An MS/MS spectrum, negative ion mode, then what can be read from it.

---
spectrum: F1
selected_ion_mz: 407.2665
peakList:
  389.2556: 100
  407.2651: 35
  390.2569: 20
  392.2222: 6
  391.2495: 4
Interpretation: Tentative composition C20H39O8-. A better scan would help confirm this. Confidence 0.82. Observed at 8.8 min.
Annotated peaks: 389.2556 = C20H37O7- loss of H2O; 407.2651 = precursor

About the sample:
Instrument: Bruker timsTOF
Sample metadata: run type: blank
Data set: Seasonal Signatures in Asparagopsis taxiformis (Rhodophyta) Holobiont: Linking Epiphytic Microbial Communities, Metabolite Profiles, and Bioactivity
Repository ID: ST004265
